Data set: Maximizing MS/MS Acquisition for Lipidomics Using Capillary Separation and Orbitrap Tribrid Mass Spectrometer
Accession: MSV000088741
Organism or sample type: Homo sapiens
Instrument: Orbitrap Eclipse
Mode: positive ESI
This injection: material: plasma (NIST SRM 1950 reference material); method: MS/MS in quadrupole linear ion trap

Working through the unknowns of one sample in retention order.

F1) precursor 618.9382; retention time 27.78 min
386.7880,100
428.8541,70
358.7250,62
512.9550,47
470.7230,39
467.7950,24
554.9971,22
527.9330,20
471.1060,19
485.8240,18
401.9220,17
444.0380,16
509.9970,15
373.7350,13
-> Likely inorganic or metal-containing ion. Confidence 0.65.

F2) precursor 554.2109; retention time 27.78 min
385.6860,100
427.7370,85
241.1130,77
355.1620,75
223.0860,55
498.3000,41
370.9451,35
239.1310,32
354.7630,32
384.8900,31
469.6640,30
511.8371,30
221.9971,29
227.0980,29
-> Not annotated.

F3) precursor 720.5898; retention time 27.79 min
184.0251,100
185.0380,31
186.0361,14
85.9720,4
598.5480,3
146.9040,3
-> The ion is C40H83NO7P+. A better scan would help confirm this.

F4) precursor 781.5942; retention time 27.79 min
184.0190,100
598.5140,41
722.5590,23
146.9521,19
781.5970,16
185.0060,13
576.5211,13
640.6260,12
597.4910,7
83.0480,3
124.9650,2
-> Ion formula probably C45H83NO7P+. The selected precursor is its M+1 isotope peak.

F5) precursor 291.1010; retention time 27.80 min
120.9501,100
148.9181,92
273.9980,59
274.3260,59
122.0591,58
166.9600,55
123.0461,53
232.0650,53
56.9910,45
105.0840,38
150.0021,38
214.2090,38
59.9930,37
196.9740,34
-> No annotation.

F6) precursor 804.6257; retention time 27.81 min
621.5510,100
184.0730,73 "C5H15NO4P+"
745.5060,31
185.0090,22
146.9590,21
86.0480,15
186.0771,15
551.3860,13 "C32H56O5P+"
495.2940,12
599.5060,12
607.3651,12
663.4890,8
389.2420,5
313.3481,4
-> Tentatively the lipid PC O-40:5 (C48H88NO7P, [M+H-H2O]+). Confidence 0.57.

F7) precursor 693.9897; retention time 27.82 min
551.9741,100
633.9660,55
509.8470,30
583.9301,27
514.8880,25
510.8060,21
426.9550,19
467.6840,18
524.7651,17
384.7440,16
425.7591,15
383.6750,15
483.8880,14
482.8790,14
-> Likely inorganic or metal-containing ion. Confidence 0.65.

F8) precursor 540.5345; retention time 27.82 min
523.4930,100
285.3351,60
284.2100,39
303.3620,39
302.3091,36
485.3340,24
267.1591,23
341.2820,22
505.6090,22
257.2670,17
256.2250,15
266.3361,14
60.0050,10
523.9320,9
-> Ion formula probably C34H70NO3+. Much of the strong signal is not assigned to this ion.

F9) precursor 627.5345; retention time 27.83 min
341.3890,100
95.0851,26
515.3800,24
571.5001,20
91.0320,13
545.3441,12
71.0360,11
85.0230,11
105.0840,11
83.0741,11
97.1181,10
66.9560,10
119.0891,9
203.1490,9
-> Ion formula probably C41H71O4+. Much of the strong signal is not assigned to this ion.

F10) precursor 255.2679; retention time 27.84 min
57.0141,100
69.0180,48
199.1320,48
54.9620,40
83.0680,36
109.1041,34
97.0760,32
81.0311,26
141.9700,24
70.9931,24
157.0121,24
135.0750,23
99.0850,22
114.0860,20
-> Not annotated.

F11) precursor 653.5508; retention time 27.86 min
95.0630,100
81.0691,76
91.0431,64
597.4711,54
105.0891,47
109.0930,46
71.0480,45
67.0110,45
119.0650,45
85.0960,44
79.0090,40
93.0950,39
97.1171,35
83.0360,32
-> No annotation.

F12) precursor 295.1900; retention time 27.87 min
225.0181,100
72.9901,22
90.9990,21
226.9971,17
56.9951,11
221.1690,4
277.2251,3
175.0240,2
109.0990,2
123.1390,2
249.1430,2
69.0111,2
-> Likely siloxane background ion. A better scan would help confirm this. Confidence 0.93.

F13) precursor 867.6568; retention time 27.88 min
184.0730,100 "C5H15NO4P+"
185.0930,46 "C6H18O4P+"
554.2521,17
684.5490,13
86.0831,13
186.0820,12
723.3690,12
782.6380,10 "C46H89NO6P+ (loss of C3H3NO2)"
526.1810,5
653.5910,5
146.9160,5
86.9530,5
577.4730,4 "C36H66O3P+"
241.8710,4
-> Ion formula probably C49H92N2O8P+.

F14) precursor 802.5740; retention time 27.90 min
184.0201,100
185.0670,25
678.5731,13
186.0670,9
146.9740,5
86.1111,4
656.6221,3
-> Ion formula probably C47H81NO7P+. Much of the strong signal is not assigned to this ion.

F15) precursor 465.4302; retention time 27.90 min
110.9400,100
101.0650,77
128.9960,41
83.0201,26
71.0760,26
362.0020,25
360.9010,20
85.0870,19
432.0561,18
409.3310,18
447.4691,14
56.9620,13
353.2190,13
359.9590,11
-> Ion formula probably C30H57O3+. This ion alone may not settle the call. Much of the strong signal is not assigned to this ion.

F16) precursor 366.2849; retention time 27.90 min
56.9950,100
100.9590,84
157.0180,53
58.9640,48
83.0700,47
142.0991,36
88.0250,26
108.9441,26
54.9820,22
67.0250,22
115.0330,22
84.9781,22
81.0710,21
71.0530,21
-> No annotation.

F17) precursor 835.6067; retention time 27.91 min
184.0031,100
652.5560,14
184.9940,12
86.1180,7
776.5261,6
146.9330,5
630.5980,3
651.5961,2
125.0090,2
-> Ion formula probably C48H85NO8P+. The selected precursor is its M+1 isotope peak. Confidence 0.53.

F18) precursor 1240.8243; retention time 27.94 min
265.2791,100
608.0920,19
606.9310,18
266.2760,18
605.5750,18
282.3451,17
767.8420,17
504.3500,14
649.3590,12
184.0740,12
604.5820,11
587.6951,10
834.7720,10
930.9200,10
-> The ion is C62H111N11NaO13+.

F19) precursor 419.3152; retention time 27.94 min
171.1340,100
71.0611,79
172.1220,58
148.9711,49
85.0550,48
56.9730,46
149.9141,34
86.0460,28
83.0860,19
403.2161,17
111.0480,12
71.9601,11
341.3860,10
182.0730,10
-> Ion formula probably C26H43O4+. Much of the strong signal is not assigned to this ion.

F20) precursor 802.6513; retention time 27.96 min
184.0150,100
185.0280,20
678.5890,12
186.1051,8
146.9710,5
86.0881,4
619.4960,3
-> Ion formula probably C45H90N2O7P+. The selected precursor is its M+1 isotope peak. Confidence 0.72.

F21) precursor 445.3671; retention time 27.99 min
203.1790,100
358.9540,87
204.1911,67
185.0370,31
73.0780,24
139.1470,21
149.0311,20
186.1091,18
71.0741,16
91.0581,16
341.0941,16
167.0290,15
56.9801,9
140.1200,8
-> Ion formula probably C29H49O3+. Much of the strong signal is not assigned to this ion.

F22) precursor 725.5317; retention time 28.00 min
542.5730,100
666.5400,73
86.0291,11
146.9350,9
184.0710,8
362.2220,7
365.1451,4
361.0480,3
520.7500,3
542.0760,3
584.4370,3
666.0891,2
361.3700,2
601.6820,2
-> Ion formula probably C41H75NO7P+. The selected precursor is its M+1 isotope peak.

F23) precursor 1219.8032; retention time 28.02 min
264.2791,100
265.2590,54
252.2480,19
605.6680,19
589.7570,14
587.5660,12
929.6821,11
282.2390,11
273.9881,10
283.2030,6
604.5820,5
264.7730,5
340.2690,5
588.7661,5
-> Ion formula probably C63H115N2O20+. This ion alone may not settle the call. Much of the strong signal is not assigned to this ion.

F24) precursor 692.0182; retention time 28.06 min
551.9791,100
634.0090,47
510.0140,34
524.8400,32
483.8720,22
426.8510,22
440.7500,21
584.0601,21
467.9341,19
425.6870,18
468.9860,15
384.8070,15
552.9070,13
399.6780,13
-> Likely inorganic or metal-containing ion. Confidence 0.65.

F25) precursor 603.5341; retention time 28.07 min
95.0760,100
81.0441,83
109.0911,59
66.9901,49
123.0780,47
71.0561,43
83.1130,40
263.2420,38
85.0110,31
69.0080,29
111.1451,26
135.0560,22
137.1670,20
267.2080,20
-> Ion formula probably C39H71O4+.

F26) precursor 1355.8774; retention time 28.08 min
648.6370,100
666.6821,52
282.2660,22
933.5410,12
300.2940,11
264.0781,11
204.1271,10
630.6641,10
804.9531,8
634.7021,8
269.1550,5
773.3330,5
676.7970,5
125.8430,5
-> Ion formula probably C68H127N2O24+. Much of the strong signal is not assigned to this ion.

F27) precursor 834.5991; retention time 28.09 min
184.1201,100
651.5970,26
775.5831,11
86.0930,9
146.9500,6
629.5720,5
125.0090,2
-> Ion formula probably C48H85NO8P+. A better scan would help confirm this. Much of the strong signal is not assigned to this ion.

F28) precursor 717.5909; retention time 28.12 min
184.0491,100
512.9180,10
386.7710,10
576.5450,7 "C34H75NO3P+ (loss of C6H7NO3)"
470.8331,5
580.7340,5
428.8711,5
593.6320,5 "C39H81N2O+ (loss of CHO5P)"
185.0090,4
86.0650,4
516.6620,3
581.1091,3
523.7280,3
608.2250,3
-> Tentatively the lipid PE-Cer 38:1;O2 (C40H81N2O6P, [M+H]+). Confidence 0.57.

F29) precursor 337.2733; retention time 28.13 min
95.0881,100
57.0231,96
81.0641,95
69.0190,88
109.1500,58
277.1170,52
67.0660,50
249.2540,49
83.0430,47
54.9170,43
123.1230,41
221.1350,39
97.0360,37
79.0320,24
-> No confident match or formula.
